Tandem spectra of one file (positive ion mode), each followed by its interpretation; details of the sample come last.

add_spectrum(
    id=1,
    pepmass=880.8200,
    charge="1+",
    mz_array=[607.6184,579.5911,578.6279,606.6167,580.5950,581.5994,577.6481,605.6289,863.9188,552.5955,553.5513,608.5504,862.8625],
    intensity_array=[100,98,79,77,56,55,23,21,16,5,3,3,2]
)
Tentative composition C55H108NO6+. The selected precursor is its M+2 isotope peak. It comes off at 4276 s.

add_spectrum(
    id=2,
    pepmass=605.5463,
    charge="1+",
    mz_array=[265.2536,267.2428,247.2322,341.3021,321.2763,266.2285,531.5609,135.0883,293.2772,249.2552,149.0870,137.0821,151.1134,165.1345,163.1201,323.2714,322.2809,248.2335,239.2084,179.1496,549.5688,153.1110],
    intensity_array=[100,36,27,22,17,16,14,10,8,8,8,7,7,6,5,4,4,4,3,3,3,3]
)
Tentative composition C39H73O4+. It comes off at 4281 s.

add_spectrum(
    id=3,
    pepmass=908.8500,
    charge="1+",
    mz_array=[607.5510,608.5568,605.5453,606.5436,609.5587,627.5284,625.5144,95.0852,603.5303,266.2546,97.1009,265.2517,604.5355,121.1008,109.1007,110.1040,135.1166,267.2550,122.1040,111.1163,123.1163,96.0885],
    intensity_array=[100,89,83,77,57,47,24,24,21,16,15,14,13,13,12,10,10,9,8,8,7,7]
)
Low-mass fragments fit 135.1166 C10H15+, 123.1163 C9H15+, 121.1008 C9H13+, 111.1163 C8H15+, 109.1007 C8H13+, 97.1009 C7H13+, 95.0852 C7H11+. No formula scored well. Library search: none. It comes off at 4286 s.

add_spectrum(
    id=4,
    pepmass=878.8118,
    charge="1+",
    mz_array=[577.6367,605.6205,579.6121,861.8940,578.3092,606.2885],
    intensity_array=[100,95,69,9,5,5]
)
Tentative composition C55H108NO6+. A better scan would help confirm this. It comes off at 4292 s.

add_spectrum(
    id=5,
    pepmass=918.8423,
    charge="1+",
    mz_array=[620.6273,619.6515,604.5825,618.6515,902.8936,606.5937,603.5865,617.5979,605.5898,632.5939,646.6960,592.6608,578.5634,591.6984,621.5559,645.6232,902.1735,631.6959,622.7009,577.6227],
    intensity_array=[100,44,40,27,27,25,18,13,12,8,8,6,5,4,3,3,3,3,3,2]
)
Tentative composition C58H112NO6+. It comes off at 4302 s.

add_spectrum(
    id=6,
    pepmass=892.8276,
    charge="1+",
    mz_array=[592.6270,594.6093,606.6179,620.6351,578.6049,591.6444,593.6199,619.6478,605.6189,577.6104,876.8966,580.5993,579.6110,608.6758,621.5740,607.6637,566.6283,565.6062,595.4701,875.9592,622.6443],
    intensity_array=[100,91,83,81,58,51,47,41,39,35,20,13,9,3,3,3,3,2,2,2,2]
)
Tentative composition C56H110NO6+. It comes off at 4305 s.

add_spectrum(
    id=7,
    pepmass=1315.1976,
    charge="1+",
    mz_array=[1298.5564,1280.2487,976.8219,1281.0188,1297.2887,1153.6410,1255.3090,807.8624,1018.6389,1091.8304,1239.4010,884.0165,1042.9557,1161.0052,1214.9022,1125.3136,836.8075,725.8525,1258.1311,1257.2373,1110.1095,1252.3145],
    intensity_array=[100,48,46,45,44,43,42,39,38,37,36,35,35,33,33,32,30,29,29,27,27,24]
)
Tentative composition C90H156NO4+. This ion alone may not settle the call. It comes off at 4315 s.

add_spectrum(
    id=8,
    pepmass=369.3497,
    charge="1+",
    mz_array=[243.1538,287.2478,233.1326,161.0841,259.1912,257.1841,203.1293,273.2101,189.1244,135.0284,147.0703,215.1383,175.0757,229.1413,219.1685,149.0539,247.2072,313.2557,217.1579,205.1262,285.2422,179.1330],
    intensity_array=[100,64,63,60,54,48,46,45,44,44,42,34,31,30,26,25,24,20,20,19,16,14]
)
Ion formula C27H45+; adduct and structure open. A better scan would help confirm this. Some main peaks are unassigned, so the spectrum may be mixed. It comes off at 4334 s.

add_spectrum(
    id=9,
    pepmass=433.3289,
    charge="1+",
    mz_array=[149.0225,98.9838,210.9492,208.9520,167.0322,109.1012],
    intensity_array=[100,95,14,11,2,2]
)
Tentative composition C27H45O4+. Some main peaks are unassigned, so the spectrum may be mixed. It comes off at 4335 s.

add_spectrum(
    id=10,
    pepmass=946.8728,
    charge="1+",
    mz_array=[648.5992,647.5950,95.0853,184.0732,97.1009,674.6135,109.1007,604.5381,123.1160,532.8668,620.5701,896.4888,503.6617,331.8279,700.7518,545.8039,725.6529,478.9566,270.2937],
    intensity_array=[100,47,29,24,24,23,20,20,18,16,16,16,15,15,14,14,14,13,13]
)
Ion formula C60H116NO6+; adduct and structure open. It comes off at 4352 s.

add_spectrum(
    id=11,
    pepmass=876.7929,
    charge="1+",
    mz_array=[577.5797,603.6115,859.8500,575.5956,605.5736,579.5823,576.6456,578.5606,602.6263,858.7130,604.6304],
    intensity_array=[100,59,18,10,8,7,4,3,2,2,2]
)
Ion formula C55H106NO6+; adduct and structure open. Class: Glycerolipids. A better scan would help confirm this. Confidence 0.94. It comes off at 4357 s.

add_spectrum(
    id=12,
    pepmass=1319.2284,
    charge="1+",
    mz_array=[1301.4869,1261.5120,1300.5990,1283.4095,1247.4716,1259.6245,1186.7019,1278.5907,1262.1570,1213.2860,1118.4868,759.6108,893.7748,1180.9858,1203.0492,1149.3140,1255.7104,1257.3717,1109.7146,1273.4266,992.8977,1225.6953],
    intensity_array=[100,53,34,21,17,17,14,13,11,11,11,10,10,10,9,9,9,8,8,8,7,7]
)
Tentative composition C90H160NO4+. This ion alone may not settle the call. It comes off at 4364 s.

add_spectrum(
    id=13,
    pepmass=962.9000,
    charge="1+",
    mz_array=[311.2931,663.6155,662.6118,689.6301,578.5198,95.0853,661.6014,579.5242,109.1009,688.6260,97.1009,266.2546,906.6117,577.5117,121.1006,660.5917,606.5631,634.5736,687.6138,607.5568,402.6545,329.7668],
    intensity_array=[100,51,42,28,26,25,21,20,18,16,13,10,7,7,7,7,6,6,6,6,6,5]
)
Tentative composition C61H118NO6+. Class: Glycerolipids. The selected precursor is its M+2 isotope peak. Confidence 0.86. It comes off at 4364 s.

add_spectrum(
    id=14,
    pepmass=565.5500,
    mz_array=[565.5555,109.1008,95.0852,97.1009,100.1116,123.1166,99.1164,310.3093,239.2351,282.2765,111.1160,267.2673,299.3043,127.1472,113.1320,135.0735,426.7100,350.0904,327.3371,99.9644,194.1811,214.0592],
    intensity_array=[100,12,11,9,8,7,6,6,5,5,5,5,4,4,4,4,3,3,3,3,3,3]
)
Low-mass fragments fit 127.1472 C9H19+, 123.1166 C9H15+, 113.1320 C8H17+, 111.1160 C8H15+, 109.1008 C8H13+, 100.1116 C6H14N+, 99.1164 C7H15+, 97.1009 C7H13+, 95.0852 C7H11+. No formula scored well. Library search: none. It comes off at 4366 s.

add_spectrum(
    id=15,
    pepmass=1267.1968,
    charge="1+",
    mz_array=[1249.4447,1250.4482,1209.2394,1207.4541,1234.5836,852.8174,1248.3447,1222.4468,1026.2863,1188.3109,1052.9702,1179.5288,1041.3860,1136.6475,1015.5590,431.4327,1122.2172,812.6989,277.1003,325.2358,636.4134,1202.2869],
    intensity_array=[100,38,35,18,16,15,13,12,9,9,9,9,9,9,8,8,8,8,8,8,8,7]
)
Tentative composition C86H156NO4+. This ion alone may not settle the call. It comes off at 4376 s.

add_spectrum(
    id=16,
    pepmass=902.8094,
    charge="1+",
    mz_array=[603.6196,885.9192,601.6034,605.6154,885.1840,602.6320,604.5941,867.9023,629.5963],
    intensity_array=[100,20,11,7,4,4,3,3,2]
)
Tentative composition C57H108NO6+. It comes off at 4386 s.

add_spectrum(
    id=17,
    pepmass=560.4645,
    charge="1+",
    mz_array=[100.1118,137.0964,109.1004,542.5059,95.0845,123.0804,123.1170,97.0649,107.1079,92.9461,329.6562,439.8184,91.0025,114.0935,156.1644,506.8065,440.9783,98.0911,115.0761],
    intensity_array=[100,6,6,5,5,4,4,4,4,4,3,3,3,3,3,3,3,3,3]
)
Tentative formulas, best first: C35H62NO4+ (score 0.76, explains 50%). Under C35H62NO4+: fragments: 137.0964 C9H13O+, 123.1170 C9H15+, 123.0804 C8H11O+, 109.1004 C8H13+, 100.1118 C6H14N+, 97.0649 C6H9O+, 95.0845 C7H11+. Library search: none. It comes off at 4387 s.

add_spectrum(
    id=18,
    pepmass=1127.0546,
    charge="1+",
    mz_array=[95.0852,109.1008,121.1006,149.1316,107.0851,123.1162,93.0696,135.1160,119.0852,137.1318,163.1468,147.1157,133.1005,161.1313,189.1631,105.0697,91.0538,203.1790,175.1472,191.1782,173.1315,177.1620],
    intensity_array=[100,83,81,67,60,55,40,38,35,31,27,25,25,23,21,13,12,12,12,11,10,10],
    ann=["C7H11+","C8H13+","C9H13+","C11H17+","C8H11+","C9H15+","C7H9+","C10H15+","C9H11+","C10H17+","C12H19+","C11H15+","C10H13+","C12H17+","C14H21+","C8H9+","C7H7+","C15H23+","C13H19+","C14H23+","C13H17+",""]
)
Tentative composition C80H136NO+. Confidence 0.62. It comes off at 4400 s.
Candidates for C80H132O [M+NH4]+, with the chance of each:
- Dolichol-16, CC(C)=CCCC(C)=CCCC(C)=CCCC(C)=CCCC(C)=CCCC(C)=CCCC(C)=CCCC(C)=CCCC(C)=CCCC(C)=CCCC(C)=CCCC(C)=CCCC(C)=CCCC(C)=CCCC(C)=CCCC(C)CCO (0.29)
- none of these (0.71)

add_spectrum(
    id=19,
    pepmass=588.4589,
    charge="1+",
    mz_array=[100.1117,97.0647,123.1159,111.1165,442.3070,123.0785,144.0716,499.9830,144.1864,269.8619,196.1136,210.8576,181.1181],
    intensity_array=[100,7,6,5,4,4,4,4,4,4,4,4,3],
    ann=["C6H14N+","C6H9O+","C9H15+","C8H15+","","","","","","","","",""]
)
Tentative composition C36H62NO5+. A better scan would help confirm this. Confidence 0.78. It comes off at 4410 s.

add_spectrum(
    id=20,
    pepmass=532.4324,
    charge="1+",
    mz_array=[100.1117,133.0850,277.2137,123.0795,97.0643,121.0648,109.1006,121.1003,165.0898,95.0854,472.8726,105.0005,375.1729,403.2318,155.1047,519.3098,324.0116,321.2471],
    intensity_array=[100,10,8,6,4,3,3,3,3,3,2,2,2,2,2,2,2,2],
    ann=["","","","C8H11O+","C6H9O+","","","","","","","","","","","","",""]
)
Tentative composition C33H58NO4+. A better scan would help confirm this. Confidence 0.74. It comes off at 4411 s.

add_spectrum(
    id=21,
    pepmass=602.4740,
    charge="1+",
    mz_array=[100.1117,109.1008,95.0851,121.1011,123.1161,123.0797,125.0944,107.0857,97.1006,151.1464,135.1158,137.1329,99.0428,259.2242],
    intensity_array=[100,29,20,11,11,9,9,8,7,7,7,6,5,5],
    ann=["C6H14N+","C8H13+","C7H11+","C9H13+","C9H15+","C8H11O+","","C8H11+","C7H13+","","C10H15+","C10H17+","C5H7O2+",""]
)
Tentative composition C37H64NO5+. A better scan would help confirm this. Confidence 0.76. It comes off at 4413 s.

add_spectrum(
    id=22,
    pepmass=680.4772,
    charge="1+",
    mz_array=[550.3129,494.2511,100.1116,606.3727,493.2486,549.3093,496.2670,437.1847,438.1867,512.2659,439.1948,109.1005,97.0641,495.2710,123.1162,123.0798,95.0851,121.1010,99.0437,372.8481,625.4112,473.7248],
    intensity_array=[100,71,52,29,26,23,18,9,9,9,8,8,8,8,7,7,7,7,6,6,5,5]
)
Low-mass fragments fit 123.1162 C9H15+, 123.0798 C8H11O+, 121.1010 C9H13+, 109.1005 C8H13+, 100.1116 C6H14N+, 99.0437 C5H7O2+, 95.0851 C7H11+. No formula scored well. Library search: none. It comes off at 4414 s.

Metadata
Species: Mus musculus
Acquired on: LTQ Orbitrap Velos
Preparation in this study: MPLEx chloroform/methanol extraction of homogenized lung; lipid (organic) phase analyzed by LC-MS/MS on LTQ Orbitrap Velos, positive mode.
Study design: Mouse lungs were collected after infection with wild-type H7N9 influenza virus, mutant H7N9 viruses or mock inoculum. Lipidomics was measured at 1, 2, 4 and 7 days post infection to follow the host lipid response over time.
Material: lung
Time: 7 days
Method: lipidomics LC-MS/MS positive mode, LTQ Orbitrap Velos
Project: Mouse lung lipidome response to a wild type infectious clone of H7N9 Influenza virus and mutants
